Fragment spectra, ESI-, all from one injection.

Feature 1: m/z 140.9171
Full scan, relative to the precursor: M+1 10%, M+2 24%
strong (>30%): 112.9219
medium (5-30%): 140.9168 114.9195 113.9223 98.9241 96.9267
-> Reads as inorganic or metal-containing ion. Estimated probability 0.80. Eluted at 209 s. Energy setting: 40.

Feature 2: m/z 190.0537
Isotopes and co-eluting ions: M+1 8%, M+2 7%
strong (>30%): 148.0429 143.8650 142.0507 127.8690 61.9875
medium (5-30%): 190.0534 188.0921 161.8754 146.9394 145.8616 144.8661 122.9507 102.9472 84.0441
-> Ion formula C7H12NO3S-; adduct and structure open. Much of the strong signal is not assigned to this ion. Eluted at 210 s. Energy setting: 40.

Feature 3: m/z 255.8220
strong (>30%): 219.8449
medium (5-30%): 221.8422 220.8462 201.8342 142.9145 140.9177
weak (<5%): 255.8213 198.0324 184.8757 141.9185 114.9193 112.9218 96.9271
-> Reads as inorganic or metal-containing ion. Estimated probability 0.80. Eluted at 211 s. Energy setting: 40.

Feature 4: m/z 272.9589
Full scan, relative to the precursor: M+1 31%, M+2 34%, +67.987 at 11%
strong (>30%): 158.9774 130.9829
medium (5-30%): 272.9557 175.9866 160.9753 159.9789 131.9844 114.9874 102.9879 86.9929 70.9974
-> Reads as inorganic or metal-containing ion. Estimated probability 0.80. Eluted at 210 s. Energy setting: 40.

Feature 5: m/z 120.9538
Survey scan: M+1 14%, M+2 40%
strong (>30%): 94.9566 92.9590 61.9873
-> Reads as inorganic or metal-containing ion. Estimated probability 0.80. Eluted at 211 s. Energy setting: 40.

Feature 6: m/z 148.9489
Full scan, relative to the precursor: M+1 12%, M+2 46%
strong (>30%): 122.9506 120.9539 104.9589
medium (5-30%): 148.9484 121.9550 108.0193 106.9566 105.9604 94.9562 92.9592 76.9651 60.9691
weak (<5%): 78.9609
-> Reads as inorganic or metal-containing ion. Estimated probability 0.80. Eluted at 209 s. Energy setting: 40.

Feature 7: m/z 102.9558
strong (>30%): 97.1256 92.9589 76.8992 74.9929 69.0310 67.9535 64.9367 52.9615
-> Reads as inorganic or metal-containing ion. Estimated probability 0.65. Eluted at 210 s. Energy setting: 40.

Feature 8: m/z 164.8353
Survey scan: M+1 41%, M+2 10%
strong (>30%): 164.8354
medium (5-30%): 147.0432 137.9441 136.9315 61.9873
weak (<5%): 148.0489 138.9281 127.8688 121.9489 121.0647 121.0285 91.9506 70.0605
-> Reads as inorganic or metal-containing ion. Estimated probability 0.80. Eluted at 210 s. Energy setting: 40.

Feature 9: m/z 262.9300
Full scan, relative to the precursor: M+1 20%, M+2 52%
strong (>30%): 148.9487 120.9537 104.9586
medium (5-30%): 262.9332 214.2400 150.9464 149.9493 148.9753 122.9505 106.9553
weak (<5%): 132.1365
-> Reads as inorganic or metal-containing ion. Estimated probability 0.80. Eluted at 211 s. Energy setting: 40.

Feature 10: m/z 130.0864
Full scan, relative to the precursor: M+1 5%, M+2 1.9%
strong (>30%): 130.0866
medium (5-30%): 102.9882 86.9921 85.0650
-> Best ion formula, uncertain: C6H12NO2-. Eluted at 210 s. Energy setting: 40.

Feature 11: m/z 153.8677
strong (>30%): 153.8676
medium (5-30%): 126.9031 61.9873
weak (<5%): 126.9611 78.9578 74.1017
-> Reads as inorganic or metal-containing ion. Estimated probability 0.80. Eluted at 210 s. Energy setting: 40.

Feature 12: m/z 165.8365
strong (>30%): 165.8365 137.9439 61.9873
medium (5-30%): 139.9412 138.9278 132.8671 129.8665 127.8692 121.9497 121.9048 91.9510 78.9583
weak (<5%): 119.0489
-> Reads as inorganic or metal-containing ion. Estimated probability 0.80. The spectrum may be mixed. Eluted at 210 s. Energy setting: 40.

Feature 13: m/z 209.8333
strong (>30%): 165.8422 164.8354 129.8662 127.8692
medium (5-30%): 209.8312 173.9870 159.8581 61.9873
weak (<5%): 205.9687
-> Reads as inorganic or metal-containing ion. Estimated probability 0.80. Eluted at 210 s. Energy setting: 40.

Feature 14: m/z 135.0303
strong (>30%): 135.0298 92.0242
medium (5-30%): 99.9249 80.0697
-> Best ion formula, uncertain: C5H3N4O-. Estimated probability 0.54. The spectrum may be mixed. Eluted at 210 s. Energy setting: 40.
Peak formulas, by exact mass: m/z 135.0298 C5H3N4O- (precursor); m/z 92.0242 C4H2N3- loss of HNCO

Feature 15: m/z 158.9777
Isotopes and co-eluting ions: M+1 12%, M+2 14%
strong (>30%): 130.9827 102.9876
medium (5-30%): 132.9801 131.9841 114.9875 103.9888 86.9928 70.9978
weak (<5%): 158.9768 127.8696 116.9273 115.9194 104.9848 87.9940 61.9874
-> Neutral losses: CO to 130.9827, CO2 to 114.9875. Eluted at 211 s. Energy setting: 40.

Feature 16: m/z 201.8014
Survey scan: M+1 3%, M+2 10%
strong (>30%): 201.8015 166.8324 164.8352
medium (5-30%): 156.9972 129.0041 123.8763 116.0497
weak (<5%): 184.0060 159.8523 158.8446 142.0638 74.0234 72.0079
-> Reads as inorganic or metal-containing ion. A better scan would help confirm this. Estimated probability 0.78. Eluted at 209 s. Energy setting: 40.

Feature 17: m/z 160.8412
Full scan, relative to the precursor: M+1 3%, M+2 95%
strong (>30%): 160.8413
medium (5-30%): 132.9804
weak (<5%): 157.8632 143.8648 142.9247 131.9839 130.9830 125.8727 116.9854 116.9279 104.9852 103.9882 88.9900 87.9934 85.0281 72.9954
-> Reads as inorganic or metal-containing ion. Estimated probability 0.80. Eluted at 210 s. Energy setting: 40.

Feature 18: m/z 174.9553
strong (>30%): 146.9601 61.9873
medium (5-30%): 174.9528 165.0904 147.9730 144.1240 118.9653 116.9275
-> Reads as inorganic or metal-containing ion. Estimated probability 0.80. Eluted at 211 s. Energy setting: 40.

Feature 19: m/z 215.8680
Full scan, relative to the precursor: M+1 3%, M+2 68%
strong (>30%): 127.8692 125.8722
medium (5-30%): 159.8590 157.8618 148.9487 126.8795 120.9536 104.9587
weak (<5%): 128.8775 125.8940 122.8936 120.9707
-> Reads as inorganic or metal-containing ion. Estimated probability 0.80. Eluted at 211 s. Energy setting: 40.

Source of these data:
Species: Homo sapiens
MS platform: Thermo Q Exactive HF-X Orbitrap
Preparation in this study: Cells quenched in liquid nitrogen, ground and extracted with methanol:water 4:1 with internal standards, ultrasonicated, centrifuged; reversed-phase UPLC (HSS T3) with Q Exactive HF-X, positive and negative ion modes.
Strain: SNU-668 Erastin-resistant
Method: negative ion mode
Genotype: non-targeting control shRNA
Material: gastric cancer cells
Run details: chromatography: Reversed phase; ACQUITY UPLC HSS T3 (100 x 2.1 mm, 1.8 µm)
Study: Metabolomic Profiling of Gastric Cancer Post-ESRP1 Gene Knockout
